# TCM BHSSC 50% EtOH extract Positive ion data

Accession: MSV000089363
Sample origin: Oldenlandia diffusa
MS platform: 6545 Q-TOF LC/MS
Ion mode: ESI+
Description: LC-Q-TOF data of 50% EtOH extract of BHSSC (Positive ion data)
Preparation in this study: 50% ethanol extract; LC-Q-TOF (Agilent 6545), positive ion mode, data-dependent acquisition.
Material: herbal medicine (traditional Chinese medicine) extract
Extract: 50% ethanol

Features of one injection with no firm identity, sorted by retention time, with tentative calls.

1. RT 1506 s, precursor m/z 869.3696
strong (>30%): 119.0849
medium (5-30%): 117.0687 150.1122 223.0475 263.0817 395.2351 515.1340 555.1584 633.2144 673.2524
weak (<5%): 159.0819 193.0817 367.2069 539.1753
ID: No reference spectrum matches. No formula scored well. By mass alone: 150.1122 C6H16NO3+, 119.0849 C9H11+.

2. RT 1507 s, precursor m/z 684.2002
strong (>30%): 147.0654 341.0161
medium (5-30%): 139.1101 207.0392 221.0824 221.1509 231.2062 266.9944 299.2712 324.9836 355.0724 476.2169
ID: Reads as siloxane background ion. This scan alone may not settle the call. Estimated probability 0.93.

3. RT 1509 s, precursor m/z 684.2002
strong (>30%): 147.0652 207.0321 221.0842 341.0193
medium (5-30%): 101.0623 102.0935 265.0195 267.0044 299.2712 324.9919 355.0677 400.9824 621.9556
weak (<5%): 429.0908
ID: Reads as siloxane background ion. Estimated probability 0.95.

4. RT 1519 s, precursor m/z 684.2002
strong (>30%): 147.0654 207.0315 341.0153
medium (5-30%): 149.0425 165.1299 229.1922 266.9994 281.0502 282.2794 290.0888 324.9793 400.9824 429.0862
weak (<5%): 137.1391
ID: Reads as siloxane background ion. This scan alone may not settle the call. Estimated probability 0.93.

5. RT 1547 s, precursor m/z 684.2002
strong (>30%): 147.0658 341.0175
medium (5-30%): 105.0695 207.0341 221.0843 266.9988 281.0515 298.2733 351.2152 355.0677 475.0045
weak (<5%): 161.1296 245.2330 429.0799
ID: Reads as siloxane background ion. Estimated probability 0.95.

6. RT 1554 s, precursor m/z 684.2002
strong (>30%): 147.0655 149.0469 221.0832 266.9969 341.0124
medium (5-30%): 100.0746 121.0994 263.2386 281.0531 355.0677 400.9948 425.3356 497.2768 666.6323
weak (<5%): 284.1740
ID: Reads as siloxane background ion. This scan alone may not settle the call. Estimated probability 0.93.

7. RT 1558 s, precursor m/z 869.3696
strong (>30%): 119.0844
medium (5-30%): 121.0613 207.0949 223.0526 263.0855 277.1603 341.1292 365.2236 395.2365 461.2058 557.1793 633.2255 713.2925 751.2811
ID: Best ion formula, uncertain: C53H59O7P2+. Estimated probability 0.53.
Assigned peaks: m/z 263.0855 C21H11+ | m/z 119.0844 C9H11+

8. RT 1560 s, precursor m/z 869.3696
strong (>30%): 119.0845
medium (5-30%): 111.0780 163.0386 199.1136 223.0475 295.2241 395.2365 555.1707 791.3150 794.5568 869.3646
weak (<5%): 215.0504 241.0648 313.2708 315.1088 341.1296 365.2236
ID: Likely formula C53H58O7P2 ([M+H]+, ion C53H59O7P2+). This scan alone may not settle the call. Estimated probability 0.71.
Assigned peaks: m/z 869.3646 C53H59O7P2+ precursor | m/z 315.1088 C11H25O6P2+ | m/z 295.2241 C18H31O3+ | m/z 223.0475 C4H17O6P2+ | m/z 163.0386 C9H7O3+ | m/z 119.0845 C9H11+
Chance of each structure for C53H58O7P2 [M+H]+: CC(C)(c1ccccc1)c1ccc(OP2OCC3(CO2)COP(=O)(Oc2ccc(C(C)(C)c4ccccc4)cc2C(C)(C)c2ccccc2)OC3)c(C(C)(C)c2ccccc2)c1 (in silico) (10%) | none of these (90%)

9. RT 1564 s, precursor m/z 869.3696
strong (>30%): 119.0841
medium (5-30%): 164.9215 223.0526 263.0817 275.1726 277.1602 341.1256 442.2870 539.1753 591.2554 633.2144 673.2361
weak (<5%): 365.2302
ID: Best ion formula, uncertain: C53H59O7P2+. Estimated probability 0.53.
Assigned peaks: m/z 341.1256 C13H27O6P2+ | m/z 119.0841 C9H11+

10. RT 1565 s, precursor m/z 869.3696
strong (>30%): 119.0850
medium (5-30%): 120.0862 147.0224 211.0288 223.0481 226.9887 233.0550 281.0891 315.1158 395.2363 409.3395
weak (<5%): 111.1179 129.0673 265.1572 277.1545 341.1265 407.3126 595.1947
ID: Likely formula C53H58O7P2 ([M+H]+, ion C53H59O7P2+). This scan alone may not settle the call. Estimated probability 0.74.
Assigned peaks: m/z 407.3126 C25H43O4+ | m/z 281.0891 C7H23O7P2+ | m/z 223.0481 C4H17O6P2+ | m/z 119.0850 C9H11+
Chance of each structure for C53H58O7P2 [M+H]+: CC(C)(c1ccccc1)c1ccc(OP2OCC3(CO2)COP(=O)(Oc2ccc(C(C)(C)c4ccccc4)cc2C(C)(C)c2ccccc2)OC3)c(C(C)(C)c2ccccc2)c1 (in silico) (11%) | none of these (89%)

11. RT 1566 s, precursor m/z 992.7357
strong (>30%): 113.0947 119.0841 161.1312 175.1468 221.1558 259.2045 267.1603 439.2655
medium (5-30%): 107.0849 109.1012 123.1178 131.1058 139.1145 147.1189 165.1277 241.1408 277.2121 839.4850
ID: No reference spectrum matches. No formula scored well. By mass alone: 165.1277 C11H17O+, 123.1178 C9H15+, 109.1012 C8H13+, 107.0849 C8H11+.

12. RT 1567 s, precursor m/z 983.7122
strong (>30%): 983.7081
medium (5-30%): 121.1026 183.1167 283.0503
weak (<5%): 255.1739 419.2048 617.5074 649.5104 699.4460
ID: A weak lead: Hex2Cer 42:5;O2, C54H95NO13, [M+NH4]+. Estimated probability 0.57.
Assigned peaks: m/z 983.7081 C54H99N2O13+ precursor | m/z 699.4460 C36H63N2O11+ | m/z 649.5104 C38H69N2O6+ | m/z 419.2048 C23H31O7+ | m/z 255.1739 C18H23O+ | m/z 183.1167 C14H15+

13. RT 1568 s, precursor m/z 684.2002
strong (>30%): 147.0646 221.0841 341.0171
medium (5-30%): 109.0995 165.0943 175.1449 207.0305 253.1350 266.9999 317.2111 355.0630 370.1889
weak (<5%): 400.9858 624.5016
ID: Reads as siloxane background ion. This scan alone may not settle the call. Estimated probability 0.93.

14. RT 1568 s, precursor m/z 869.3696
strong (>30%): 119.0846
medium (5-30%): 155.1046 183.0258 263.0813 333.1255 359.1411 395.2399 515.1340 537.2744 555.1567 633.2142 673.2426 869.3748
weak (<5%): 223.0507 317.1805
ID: Likely formula C53H58O7P2 ([M+H]+, ion C53H59O7P2+). This scan alone may not settle the call. Estimated probability 0.74.
Assigned peaks: m/z 869.3748 C53H59O7P2+ precursor | m/z 223.0507 C11H12O3P+ | m/z 119.0846 C9H11+
Chance of each structure for C53H58O7P2 [M+H]+: CC(C)(c1ccccc1)c1ccc(OP2OCC3(CO2)COP(=O)(Oc2ccc(C(C)(C)c4ccccc4)cc2C(C)(C)c2ccccc2)OC3)c(C(C)(C)c2ccccc2)c1 (in silico) (11%) | none of these (89%)

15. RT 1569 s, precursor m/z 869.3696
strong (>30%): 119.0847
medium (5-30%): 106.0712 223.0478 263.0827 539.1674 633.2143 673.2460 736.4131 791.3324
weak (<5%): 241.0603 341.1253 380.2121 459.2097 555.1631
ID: Likely formula C53H58O7P2 ([M+H]+, ion C53H59O7P2+). Estimated probability 0.75.
Assigned peaks: m/z 791.3324 C51H53O4P2+ | m/z 341.1253 C13H27O6P2+ | m/z 241.0603 C11H14O4P+ | m/z 223.0478 C4H17O6P2+ | m/z 119.0847 C9H11+
Chance of each structure for C53H58O7P2 [M+H]+: CC(C)(c1ccccc1)c1ccc(OP2OCC3(CO2)COP(=O)(Oc2ccc(C(C)(C)c4ccccc4)cc2C(C)(C)c2ccccc2)OC3)c(C(C)(C)c2ccccc2)c1 (in silico) (15%) | none of these (85%)

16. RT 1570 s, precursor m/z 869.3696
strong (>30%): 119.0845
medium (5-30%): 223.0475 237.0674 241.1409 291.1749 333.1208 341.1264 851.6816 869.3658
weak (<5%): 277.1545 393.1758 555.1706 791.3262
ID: Best ion formula, uncertain: C53H59O7P2+. Estimated probability 0.53.
Assigned peaks: m/z 869.3658 C53H59O7P2+ precursor | m/z 791.3262 C47H53O7P2+ | m/z 333.1208 C11H27O7P2+ | m/z 291.1749 C21H23O+ | m/z 241.1409 C13H21O4+ | m/z 223.0475 C4H17O6P2+ | m/z 119.0845 C9H11+

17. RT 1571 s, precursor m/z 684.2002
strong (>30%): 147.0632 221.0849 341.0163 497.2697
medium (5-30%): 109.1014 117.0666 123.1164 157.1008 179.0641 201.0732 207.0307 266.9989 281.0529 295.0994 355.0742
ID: Reads as siloxane background ion. This scan alone may not settle the call. Estimated probability 0.93.

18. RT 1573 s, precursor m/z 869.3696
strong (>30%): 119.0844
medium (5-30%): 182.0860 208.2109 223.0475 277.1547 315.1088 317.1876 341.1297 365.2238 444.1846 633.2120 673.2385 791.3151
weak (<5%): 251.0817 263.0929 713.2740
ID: Likely formula C53H58O7P2 ([M+H]+, ion C53H59O7P2+). This scan alone may not settle the call. Estimated probability 0.74.
Assigned peaks: m/z 713.2740 C41H47O7P2+ | m/z 315.1088 C11H25O6P2+ | m/z 277.1547 C13H26O4P+ | m/z 223.0475 C4H17O6P2+ | m/z 119.0844 C9H11+
Chance of each structure for C53H58O7P2 [M+H]+: CC(C)(c1ccccc1)c1ccc(OP2OCC3(CO2)COP(=O)(Oc2ccc(C(C)(C)c4ccccc4)cc2C(C)(C)c2ccccc2)OC3)c(C(C)(C)c2ccccc2)c1 (in silico) (11%) | none of these (89%)

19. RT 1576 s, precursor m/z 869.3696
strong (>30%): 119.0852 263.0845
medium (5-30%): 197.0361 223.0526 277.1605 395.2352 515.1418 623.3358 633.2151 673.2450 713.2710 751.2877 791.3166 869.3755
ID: Likely formula C53H58O7P2 ([M+H]+, ion C53H59O7P2+). Estimated probability 0.75.
Assigned peaks: m/z 869.3755 C53H59O7P2+ precursor | m/z 713.2710 C41H47O7P2+ | m/z 515.1418 C33H24O4P+ | m/z 197.0361 C9H10O3P+ | m/z 119.0852 C9H11+
Chance of each structure for C53H58O7P2 [M+H]+: CC(C)(c1ccccc1)c1ccc(OP2OCC3(CO2)COP(=O)(Oc2ccc(C(C)(C)c4ccccc4)cc2C(C)(C)c2ccccc2)OC3)c(C(C)(C)c2ccccc2)c1 (in silico) (15%) | none of these (85%)

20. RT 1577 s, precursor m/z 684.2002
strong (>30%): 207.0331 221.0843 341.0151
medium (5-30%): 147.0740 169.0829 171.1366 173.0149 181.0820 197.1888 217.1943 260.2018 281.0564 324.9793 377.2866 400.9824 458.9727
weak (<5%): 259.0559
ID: Reads as siloxane background ion. This scan alone may not settle the call. Estimated probability 0.93.

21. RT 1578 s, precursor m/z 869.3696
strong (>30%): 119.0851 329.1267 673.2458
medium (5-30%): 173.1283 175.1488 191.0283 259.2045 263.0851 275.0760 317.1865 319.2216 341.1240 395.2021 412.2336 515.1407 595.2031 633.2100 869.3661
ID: Likely formula C53H58O7P2 ([M+H]+, ion C53H59O7P2+). This scan alone may not settle the call. Estimated probability 0.74.
Assigned peaks: m/z 869.3661 C53H59O7P2+ precursor | m/z 341.1240 C13H27O6P2+ | m/z 263.0851 C21H11+ | m/z 259.2045 C18H27O+ | m/z 175.1488 C13H19+ | m/z 119.0851 C9H11+
Chance of each structure for C53H58O7P2 [M+H]+: CC(C)(c1ccccc1)c1ccc(OP2OCC3(CO2)COP(=O)(Oc2ccc(C(C)(C)c4ccccc4)cc2C(C)(C)c2ccccc2)OC3)c(C(C)(C)c2ccccc2)c1 (in silico) (11%) | none of these (89%)

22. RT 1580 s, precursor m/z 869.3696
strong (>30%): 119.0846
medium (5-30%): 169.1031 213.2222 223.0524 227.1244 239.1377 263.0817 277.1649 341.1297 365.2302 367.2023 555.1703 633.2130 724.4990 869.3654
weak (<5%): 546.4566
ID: Likely formula C53H58O7P2 ([M+H]+, ion C53H59O7P2+). This scan alone may not settle the call. Estimated probability 0.74.
Assigned peaks: m/z 869.3654 C53H59O7P2+ precursor | m/z 239.1377 C10H24O4P+ | m/z 213.2222 C14H29O+ | m/z 119.0846 C9H11+
Chance of each structure for C53H58O7P2 [M+H]+: CC(C)(c1ccccc1)c1ccc(OP2OCC3(CO2)COP(=O)(Oc2ccc(C(C)(C)c4ccccc4)cc2C(C)(C)c2ccccc2)OC3)c(C(C)(C)c2ccccc2)c1 (in silico) (11%) | none of these (89%)

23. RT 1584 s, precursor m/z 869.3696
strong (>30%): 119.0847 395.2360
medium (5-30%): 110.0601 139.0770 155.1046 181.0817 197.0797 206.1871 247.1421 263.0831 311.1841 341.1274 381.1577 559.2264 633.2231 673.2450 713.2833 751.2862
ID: Likely formula C53H58O7P2 ([M+H]+, ion C53H59O7P2+). This scan alone may not settle the call. Estimated probability 0.71.
Assigned peaks: m/z 197.0797 C10H13O4+ | m/z 119.0847 C9H11+
Chance of each structure for C53H58O7P2 [M+H]+: CC(C)(c1ccccc1)c1ccc(OP2OCC3(CO2)COP(=O)(Oc2ccc(C(C)(C)c4ccccc4)cc2C(C)(C)c2ccccc2)OC3)c(C(C)(C)c2ccccc2)c1 (in silico) (10%) | none of these (90%)

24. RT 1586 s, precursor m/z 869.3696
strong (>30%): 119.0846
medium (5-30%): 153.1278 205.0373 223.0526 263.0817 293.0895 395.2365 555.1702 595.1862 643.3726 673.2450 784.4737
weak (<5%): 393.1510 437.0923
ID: Best ion formula, uncertain: C53H59O7P2+. This scan alone may not settle the call. Estimated probability 0.72.
Assigned peaks: m/z 293.0895 C8H23O7P2+ | m/z 205.0373 C4H15O5P2+ | m/z 153.1278 C10H17O+ | m/z 119.0846 C9H11+
Chance of each structure for C53H58O7P2 [M+H]+: CC(C)(c1ccccc1)c1ccc(OP2OCC3(CO2)COP(=O)(Oc2ccc(C(C)(C)c4ccccc4)cc2C(C)(C)c2ccccc2)OC3)c(C(C)(C)c2ccccc2)c1 (in silico) (10%) | none of these (90%)

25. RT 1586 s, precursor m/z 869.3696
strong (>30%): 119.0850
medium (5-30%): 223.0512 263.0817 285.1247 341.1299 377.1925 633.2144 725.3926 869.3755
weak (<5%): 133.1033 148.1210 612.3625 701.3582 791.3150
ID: Best ion formula, uncertain: C53H59O7P2+. Estimated probability 0.53.
Assigned peaks: m/z 869.3755 C53H59O7P2+ precursor | m/z 223.0512 C11H12O3P+ | m/z 119.0850 C9H11+
